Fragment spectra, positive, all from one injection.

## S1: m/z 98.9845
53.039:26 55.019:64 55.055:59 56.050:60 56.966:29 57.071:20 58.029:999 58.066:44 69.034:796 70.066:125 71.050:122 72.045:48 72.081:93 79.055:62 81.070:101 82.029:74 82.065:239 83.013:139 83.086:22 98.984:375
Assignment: No annotation. The spectrum may be mixed. RT 540 s. CE 30.

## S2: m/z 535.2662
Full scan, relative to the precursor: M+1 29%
114.091:25 167.054:27 203.081:999[C11H11N2O2+] 204.085:67 232.109:30 274.154:492[C13H18N6O+•] 275.159:33 299.061:71 316.166:321[C17H22N3O3+] 317.170:27 535.266:597[C28H35N6O5+ (precursor)]
Assignment: Likely Otaplimastat, CC(=O)N(CCCCNCCCn1c(=O)[nH]c2ccccc2c1=O)CCCn1c(=O)[nH]c2ccccc2c1=O (C28H34N6O5, [M+H]+). (p = 0.77). RT 543 s. CE 30.
Candidates for C28H34N6O5 [M+H]+, with the chance of each: Otaplimastat, CC(=O)N(CCCCNCCCn1c(=O)[nH]c2ccccc2c1=O)CCCn1c(=O)[nH]c2ccccc2c1=O 77%; other 23%

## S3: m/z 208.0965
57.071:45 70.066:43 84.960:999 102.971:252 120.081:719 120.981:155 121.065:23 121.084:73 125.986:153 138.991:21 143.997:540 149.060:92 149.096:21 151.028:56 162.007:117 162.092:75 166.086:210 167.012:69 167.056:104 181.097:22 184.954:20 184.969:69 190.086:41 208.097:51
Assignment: C11H13NO3, seen as [M+H]+; assigned to N-acetylphenylalanine, CC(=O)NC(Cc1ccccc1)C(=O)O. Some main peaks are unassigned, so the spectrum may be mixed. The spectrum may be mixed. RT 540 s. CE 30.

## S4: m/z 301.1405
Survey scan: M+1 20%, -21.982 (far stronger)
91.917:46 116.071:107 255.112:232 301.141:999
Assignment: Ion formula C16H22NaO4+; adduct and structure open. A better scan would help confirm this. RT 542 s. CE 30.

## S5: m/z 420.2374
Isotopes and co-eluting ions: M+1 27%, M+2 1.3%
58.066:23[C3H8N+] 72.081:16[C4H10N+] 88.076:6[C4H10NO+] 90.092:80[C4H12NO+] 102.092:5[C5H12NO+] 107.049:54[C7H7O+] 121.065:7[C8H9O+] 133.065:8[C9H9O+] 135.081:12[C9H11O+] 145.065:6[C10H9O+] 163.075:42[C10H11O2+] 181.085:22[C10H13O3+] 376.212:8[C21H30NO5+ (loss of C2H4O)] 420.238:999[C23H34NO6+ (precursor)]
Assignment: C23H34NO6+; most likely C23H34NO6 as [M]+. No structure assigned. (p = 0.76). RT 542 s. CE 30.
Candidates for C23H34NO6 [M]+, with the chance of each: C[N+](C)(CCO)CC(O)COc1ccc(Cc2ccc(OCC(O)CO)cc2)cc1 (in silico) 13%; other 87%

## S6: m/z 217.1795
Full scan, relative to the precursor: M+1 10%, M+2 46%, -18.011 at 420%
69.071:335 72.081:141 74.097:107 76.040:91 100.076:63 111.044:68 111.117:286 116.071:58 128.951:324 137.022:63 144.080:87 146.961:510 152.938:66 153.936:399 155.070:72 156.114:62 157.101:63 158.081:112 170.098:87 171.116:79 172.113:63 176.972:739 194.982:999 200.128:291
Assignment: C12H25O3+; most likely C12H24O3 as [M+H]+. No structure assigned. Some main peaks are unassigned, so the spectrum may be mixed. RT 544 s. CE 30.

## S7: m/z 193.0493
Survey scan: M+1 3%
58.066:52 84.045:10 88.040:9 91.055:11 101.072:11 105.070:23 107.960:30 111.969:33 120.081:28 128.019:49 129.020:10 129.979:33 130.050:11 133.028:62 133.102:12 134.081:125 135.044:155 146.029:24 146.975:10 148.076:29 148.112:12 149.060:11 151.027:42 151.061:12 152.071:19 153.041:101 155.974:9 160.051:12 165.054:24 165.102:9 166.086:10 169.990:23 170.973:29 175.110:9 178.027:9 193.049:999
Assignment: Mass differences fit CO to 165.054, C2H4O2 to 133.028. Low-mass fragments fit 130.050 C5H8NO3+, 105.070 C8H9+, 101.072 C4H9N2O+, 91.055 C7H7+, 88.040 C3H6NO2+, 84.045 C4H6NO+. RT 541 s. CE 30.

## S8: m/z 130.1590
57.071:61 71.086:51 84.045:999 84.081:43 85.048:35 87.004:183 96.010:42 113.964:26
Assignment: Ion formula C8H20N+; adduct and structure open. Some main peaks are unassigned, so the spectrum may be mixed. The spectrum may be mixed. RT 541 s. CE 30.

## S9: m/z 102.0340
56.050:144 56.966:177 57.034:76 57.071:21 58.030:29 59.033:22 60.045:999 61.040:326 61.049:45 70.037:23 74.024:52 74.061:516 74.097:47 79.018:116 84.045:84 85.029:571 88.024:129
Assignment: Best ion formula, uncertain: C7H4N+. Another ion of the same compound would help confirm this. The spectrum may be mixed. RT 544 s. CE 30.

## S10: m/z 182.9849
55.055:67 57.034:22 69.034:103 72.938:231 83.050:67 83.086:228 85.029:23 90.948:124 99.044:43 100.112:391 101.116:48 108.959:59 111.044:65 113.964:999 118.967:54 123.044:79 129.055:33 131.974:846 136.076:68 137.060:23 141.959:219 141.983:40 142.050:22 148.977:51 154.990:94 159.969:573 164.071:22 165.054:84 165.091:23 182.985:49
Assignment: No confident match or formula. The spectrum may be mixed. RT 541 s. CE 30.

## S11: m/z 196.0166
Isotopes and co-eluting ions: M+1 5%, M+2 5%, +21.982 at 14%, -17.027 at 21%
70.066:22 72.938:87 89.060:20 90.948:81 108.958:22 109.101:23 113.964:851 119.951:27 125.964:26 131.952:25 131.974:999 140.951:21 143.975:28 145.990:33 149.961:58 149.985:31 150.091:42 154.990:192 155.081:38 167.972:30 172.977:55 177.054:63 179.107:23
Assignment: Reads as inorganic or metal-containing ion. (p = 0.80). RT 541 s. CE 30.

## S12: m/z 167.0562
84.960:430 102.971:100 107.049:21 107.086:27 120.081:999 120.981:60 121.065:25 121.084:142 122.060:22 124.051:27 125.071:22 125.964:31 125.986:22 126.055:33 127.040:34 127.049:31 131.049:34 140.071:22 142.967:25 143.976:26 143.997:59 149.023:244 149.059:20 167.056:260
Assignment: Best ion formula, uncertain: C6H7N4O2+. The call may need more than this one scan. Some main peaks are unassigned, so the spectrum may be mixed. The spectrum may be mixed. RT 541 s. CE 30.

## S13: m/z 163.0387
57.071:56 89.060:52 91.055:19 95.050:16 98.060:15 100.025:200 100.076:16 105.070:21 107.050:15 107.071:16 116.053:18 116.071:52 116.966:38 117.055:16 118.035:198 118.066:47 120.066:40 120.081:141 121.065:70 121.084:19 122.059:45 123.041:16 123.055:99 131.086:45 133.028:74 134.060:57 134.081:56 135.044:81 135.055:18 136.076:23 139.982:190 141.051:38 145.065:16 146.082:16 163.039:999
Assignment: Mass differences fit CO to 135.044, CH2O to 133.028. Low-mass fragments fit 116.071 C5H10NO2+, 107.050 C7H7O+, 100.076 C5H10NO+, 98.060 C5H8NO+, 95.050 C6H7O+, 91.055 C7H7+, 89.060 C4H9O2+. The spectrum may be mixed. RT 540 s. CE 30.

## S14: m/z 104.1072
58.066:822[C3H8N+ dimethyliminium] 59.069:17 60.082:115[C3H10N+ protonated trimethylamine] 61.011:17 69.034:41 86.061:57 87.045:160 104.107:999[C5H14NO+ (precursor)]
Assignment: C5H14NO, seen as [M]+; assigned to Choline, C[N+](C)(C)CCO. Class: Organonitrogen compounds. A better scan would help confirm this. (p = 0.91) The spectrum may be mixed. RT 543 s. CE 30.
Candidates for C5H14NO [M]+, with the chance of each: Choline, C[N+](C)(C)CCO 91%; other 9%

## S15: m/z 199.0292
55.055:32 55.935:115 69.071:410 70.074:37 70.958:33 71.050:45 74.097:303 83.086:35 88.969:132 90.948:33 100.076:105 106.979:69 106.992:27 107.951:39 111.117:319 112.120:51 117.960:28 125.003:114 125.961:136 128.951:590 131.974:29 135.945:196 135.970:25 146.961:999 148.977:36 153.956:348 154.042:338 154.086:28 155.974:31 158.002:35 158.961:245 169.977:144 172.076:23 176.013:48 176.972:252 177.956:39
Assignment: Reads as iron adduct ion (FeC7H13NO2+). (p = 0.96) The spectrum may be mixed. RT 540 s. CE 30.

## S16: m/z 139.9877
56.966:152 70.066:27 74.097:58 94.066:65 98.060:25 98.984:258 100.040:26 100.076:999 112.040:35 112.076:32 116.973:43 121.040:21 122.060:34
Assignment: Not annotated. The spectrum may be mixed. RT 542 s. CE 30.

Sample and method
Species: Mus musculus
Mass spectrometer: Thermo Q Exactive Orbitrap
Study design: Mice underwent unilateral renal ischemia-reperfusion (UIR) or sham surgery, then received FG4592 or vehicle daily for 18 days. Kidney metabolomes at day 21 were compared to study the AKI to CKD transition and the effect of FG4592.
Strain: C57BL/6
Method: positive mode
Material: kidney
Treatment: unilateral ischemia-reperfusion (UIR)
Time: day 21 after surgery
Study: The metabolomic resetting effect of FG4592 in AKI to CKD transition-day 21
